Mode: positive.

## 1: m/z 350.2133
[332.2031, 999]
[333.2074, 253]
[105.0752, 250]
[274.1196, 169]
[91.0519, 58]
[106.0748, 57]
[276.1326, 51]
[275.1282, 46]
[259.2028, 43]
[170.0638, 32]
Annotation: Mass differences fit H2O to 332.2031. Tentative formulas, best first: C23H28NO2+, score 0.93. The first would be C23H27NO2 as [M+H]+. Under C23H28NO2+: main product ions: 332.2031 C23H26NO+, 91.0519 C7H7+. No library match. It comes off at 21.0 min.

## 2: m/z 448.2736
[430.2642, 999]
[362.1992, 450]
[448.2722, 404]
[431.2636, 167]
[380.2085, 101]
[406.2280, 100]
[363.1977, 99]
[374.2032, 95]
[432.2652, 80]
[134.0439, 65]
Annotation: Mass differences fit H2O to 430.2642, C5H8 to 380.2085. No formula scored well. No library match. It comes off at 21.2 min.

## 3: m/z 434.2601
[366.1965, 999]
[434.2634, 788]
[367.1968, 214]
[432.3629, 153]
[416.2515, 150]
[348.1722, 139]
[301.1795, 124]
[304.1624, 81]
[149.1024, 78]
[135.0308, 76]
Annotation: Mass differences fit C5H8 to 366.1965. Tentative formulas, best first: C23H36N3O5+, score 0.13. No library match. It comes off at 21.2 min.

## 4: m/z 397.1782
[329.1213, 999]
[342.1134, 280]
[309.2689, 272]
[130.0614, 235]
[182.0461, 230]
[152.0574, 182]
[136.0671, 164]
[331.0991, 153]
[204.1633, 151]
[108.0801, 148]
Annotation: No formula scored well. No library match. It comes off at 21.5 min.

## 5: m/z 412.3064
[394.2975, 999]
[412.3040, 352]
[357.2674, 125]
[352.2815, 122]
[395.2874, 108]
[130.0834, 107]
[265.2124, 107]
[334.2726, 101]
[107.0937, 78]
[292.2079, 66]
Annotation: Tentative composition C23H42NO5+. Confidence 0.60. It comes off at 21.7 min.
Assigned peaks: m/z 412.3040 C23H42NO5+ (precursor); m/z 394.2975 C23H40NO4+ (H2O lost); m/z 352.2815 C21H38NO3+ (C2H4O2 lost); m/z 334.2726 C21H36NO2+ (C2H6O3 lost); m/z 292.2079 C14H30NO5+; m/z 265.2124 C17H29O2+

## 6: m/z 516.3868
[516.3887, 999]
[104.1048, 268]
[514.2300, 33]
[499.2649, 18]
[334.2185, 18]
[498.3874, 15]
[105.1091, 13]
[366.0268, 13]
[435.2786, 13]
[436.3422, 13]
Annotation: Low-mass fragments fit 104.1048 C5H14NO+. Commonly read as 104.1048 (choline), though other structures fit. Tentative formulas, best first: C28H54NO7+, score 0.09. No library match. It comes off at 21.8 min.

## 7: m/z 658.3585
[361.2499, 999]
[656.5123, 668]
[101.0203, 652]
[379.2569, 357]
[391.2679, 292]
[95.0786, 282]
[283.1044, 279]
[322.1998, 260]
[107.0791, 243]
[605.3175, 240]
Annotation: Low-mass fragments fit 107.0791 C3H11N2O2+. No formula scored well. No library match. It comes off at 21.9 min.

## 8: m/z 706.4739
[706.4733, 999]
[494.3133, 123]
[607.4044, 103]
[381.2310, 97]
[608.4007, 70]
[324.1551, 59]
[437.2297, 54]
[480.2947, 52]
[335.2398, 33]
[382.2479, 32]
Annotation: Likely formula C35H65N5O8 ([M+Na]+, ion C35H65N5NaO8+). Another ion of the same compound would help confirm this. Confidence 0.87. It comes off at 22.0 min.
Assigned peaks: m/z 706.4733 C35H65N5NaO8+ (precursor); m/z 437.2297 C22H33N2O7+

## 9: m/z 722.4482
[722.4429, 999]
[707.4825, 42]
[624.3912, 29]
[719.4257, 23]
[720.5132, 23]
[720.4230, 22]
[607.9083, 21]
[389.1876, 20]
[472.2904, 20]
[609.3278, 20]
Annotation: Likely formula C35H65N5O8 ([M+K]+, ion C35H65KN5O8+). Another ion of the same compound would help confirm this. Confidence 0.75. It comes off at 22.1 min.
Assigned peaks: m/z 722.4429 C35H65KN5O8+ (precursor); m/z 609.3278 C28H50KN4O8+

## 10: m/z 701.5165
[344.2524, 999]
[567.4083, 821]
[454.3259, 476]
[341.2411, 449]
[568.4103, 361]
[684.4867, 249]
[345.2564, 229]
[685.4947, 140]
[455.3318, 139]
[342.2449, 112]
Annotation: Tentative composition C35H69N6O8+. Another ion of the same compound would help confirm this. Confidence 0.77. It comes off at 22.1 min.
Assigned peaks: m/z 684.4867 C35H66N5O8+ (NH3 lost); m/z 344.2524 C17H34N3O4+

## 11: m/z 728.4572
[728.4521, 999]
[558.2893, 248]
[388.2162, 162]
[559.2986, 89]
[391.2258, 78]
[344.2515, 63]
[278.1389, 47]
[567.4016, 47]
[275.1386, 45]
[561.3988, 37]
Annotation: Tentative formulas, best first: C38H66NO12+, score 0.18. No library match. It comes off at 22.1 min.

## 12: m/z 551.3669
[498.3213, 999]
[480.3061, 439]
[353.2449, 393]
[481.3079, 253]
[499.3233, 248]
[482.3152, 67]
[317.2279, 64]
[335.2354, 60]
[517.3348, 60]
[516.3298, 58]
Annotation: Tentative composition C30H51N2O7+. Class: Steroids and steroid derivatives. Confidence 0.66. It comes off at 22.2 min.
Assigned peaks: m/z 516.3298 C30H46NO6+ (H2O + NH3 lost); m/z 498.3213 C30H44NO5+ (2 H2O + NH3 lost); m/z 480.3061 C30H42NO4+ (H9NO3 lost); m/z 353.2449 C19H33N2O4+; m/z 317.2279 C17H33O5+

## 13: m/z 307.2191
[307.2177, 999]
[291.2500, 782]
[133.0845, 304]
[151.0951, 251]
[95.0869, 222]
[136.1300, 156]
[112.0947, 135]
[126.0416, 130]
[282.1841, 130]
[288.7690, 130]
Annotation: Low-mass fragments fit 95.0869 C7H11+. No formula scored well. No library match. It comes off at 22.4 min.

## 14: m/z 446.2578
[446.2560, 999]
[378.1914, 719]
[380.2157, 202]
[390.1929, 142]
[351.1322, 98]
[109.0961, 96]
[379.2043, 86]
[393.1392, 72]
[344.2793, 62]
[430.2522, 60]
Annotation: Mass differences fit C4H8 to 390.1929, C5H8 to 378.1914. No formula scored well. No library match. It comes off at 22.8 min.

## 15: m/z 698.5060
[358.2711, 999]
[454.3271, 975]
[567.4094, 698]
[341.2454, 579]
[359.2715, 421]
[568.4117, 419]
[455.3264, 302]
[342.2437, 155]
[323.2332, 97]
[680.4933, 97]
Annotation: Tentative composition C36H68N5O8+. Confidence 0.60. It comes off at 22.9 min.
Assigned peaks: m/z 680.4933 C36H66N5O7+ (H2O lost); m/z 455.3264 C21H47N2O8+; m/z 454.3271 C24H44N3O5+; m/z 342.2437 C22H32NO2+

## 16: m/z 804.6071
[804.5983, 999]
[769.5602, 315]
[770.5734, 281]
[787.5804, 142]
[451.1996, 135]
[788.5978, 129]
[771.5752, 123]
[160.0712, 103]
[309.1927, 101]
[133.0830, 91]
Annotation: Mass differences fit NH3 to 787.5804, H2O + NH3 to 769.5602. No formula scored well. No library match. It comes off at 23.0 min.

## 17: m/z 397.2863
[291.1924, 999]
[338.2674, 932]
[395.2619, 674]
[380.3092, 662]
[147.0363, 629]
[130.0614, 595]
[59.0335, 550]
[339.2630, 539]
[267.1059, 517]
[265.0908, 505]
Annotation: No formula scored well. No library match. It comes off at 23.3 min.

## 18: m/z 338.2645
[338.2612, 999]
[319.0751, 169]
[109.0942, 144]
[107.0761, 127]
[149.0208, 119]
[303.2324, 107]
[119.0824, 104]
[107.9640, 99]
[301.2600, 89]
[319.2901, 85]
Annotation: Composition C18H37NNaO3+; not identified further. Another ion of the same compound would help confirm this. It comes off at 23.4 min.

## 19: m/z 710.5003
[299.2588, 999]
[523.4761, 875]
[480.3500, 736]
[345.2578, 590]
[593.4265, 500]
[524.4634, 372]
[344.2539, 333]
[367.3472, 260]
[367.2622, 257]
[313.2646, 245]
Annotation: No formula scored well. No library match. It comes off at 23.4 min.

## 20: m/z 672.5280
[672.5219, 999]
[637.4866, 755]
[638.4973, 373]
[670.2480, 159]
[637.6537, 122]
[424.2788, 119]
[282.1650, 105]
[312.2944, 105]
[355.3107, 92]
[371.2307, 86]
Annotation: Mass differences fit H2O + NH3 to 637.4866. Tentative formulas, best first: C38H75NO6P+, score 0.10. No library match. It comes off at 23.5 min.

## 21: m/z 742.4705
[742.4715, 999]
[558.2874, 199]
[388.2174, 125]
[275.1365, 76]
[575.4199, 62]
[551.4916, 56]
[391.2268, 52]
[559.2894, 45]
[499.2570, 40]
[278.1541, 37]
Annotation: Tentative formulas, best first: C39H68NO12+, score 0.12. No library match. It comes off at 23.5 min.

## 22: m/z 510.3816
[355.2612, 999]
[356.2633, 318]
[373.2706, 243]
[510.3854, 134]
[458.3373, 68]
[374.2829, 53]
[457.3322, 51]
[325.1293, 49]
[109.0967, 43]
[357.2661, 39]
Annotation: Likely formula C29H48O6 ([M+NH4]+, ion C29H52NO6+). Much of the strong signal is not assigned to this ion. It comes off at 24.0 min.

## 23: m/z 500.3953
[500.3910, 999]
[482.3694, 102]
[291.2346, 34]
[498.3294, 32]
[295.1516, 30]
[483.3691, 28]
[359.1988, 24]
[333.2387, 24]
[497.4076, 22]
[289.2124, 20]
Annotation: Mass differences fit NH3 to 483.3691. No formula scored well. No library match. It comes off at 24.6 min.

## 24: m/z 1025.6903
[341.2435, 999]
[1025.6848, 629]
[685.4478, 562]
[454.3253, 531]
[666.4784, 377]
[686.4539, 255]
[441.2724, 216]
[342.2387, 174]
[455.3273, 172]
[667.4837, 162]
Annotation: No formula scored well. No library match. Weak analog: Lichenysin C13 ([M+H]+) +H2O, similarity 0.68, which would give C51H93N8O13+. It comes off at 25.0 min.

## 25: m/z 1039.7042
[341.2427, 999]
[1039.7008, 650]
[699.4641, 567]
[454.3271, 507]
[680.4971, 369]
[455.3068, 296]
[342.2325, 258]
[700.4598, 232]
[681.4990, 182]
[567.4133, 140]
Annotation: Tentative composition C52H95N8O13+. Class: Peptidomimetics. Confidence 0.62. It comes off at 25.7 min.
Assigned peaks: m/z 1039.7008 C52H95N8O13+ (precursor); m/z 342.2325 C12H32N5O6+

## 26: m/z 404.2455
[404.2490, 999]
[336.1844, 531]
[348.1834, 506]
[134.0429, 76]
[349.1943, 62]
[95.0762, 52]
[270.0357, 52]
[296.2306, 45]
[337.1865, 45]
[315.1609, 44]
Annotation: Mass differences fit C4H8 to 348.1834, C5H8 to 336.1844. Tentative formulas, best first: C20H38NO5S+, score 0.25. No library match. It comes off at 26.3 min.

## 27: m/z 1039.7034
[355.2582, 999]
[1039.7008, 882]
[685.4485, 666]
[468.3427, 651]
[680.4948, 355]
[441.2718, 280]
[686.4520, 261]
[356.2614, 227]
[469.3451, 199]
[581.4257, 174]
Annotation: [M+NH4]+ of C52H91N7O13; probably Surfactin, CCCCCCCCCCCC1CC(=O)NC(CCC(=O)O)C(=O)NC(CC(C)C)C(=O)NC(CC(C)C)C(=O)NC(C(C)C)C(=O)NC(CC(=O)O)C(=O)NC(CC(C)C)C(=O)NC(CC(C)C)C(=O)O1 or a near isomer. Class: Peptidomimetics. Confidence 0.75. It comes off at 26.4 min.

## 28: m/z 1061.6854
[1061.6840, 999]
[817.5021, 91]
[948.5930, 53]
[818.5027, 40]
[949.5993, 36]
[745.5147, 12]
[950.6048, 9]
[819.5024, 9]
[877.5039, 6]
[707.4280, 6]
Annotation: Tentative composition C52H94N8NaO13+. Another ion of the same compound would help confirm this. Confidence 0.82. It comes off at 26.4 min.

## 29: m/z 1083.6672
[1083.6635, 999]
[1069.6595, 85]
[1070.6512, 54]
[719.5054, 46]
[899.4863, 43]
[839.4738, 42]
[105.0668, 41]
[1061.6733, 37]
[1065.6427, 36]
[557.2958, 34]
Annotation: Mass differences fit H2O to 1065.6427. No formula scored well. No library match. It comes off at 26.7 min.

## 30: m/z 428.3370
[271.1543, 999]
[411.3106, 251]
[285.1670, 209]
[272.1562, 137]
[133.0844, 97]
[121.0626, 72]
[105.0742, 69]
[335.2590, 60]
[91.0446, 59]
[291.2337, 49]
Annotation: Mass differences fit NH3 to 411.3106. Tentative formulas, best first: C24H46NO5+, score 0.84. The first would be C24H42O5 as [M+NH4]+. Under C24H46NO5+: assigned ions: 411.3106 C24H43O5+, 335.2590 C21H35O3+, 285.1670 C15H25O5+, 271.1543 C14H23O5+, 121.0626 C8H9O+. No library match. It comes off at 26.8 min.

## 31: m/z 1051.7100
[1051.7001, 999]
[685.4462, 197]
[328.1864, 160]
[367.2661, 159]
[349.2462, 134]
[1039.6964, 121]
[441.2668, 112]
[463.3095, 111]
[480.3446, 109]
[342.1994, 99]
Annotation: No formula scored well. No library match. It comes off at 26.8 min.

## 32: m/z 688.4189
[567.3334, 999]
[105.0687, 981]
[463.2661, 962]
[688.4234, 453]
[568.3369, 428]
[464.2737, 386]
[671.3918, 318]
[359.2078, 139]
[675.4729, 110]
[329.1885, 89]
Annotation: Mass differences fit NH3 to 671.3918. Tentative formulas, best first: C37H58N3O9+, score 0.29; C40H59NNaO7+, score 0.08. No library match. It comes off at 27.3 min.

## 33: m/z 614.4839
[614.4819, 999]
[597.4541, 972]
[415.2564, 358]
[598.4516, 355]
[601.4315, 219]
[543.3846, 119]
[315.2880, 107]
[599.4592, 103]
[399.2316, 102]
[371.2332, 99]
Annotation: Composition C31H68NO10+; not identified further. A better scan would help confirm this. Confidence 0.96. It comes off at 27.4 min.
Assigned peaks: m/z 614.4819 C31H68NO10+ (precursor); m/z 598.4516 C30H64NO10+ (CH4 lost); m/z 597.4541 C31H65O10+ (NH3 lost); m/z 415.2564 C18H39O10+; m/z 315.2880 C19H39O3+

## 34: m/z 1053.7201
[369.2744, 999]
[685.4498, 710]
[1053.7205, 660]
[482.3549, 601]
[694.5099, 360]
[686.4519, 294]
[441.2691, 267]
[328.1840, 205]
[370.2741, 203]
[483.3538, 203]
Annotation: Tentative composition C53H97N8O13+. Confidence 0.86. It comes off at 27.4 min.

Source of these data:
Species: Bacillus
Acquired on: micrOTOF-Q II
Insecticidal activity class: C
Extract: ethyl acetate
Method: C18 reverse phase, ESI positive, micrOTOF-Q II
Material: bacterial culture extract
Medium: A1 liquid medium
Setting: marine, Antarctica
Study: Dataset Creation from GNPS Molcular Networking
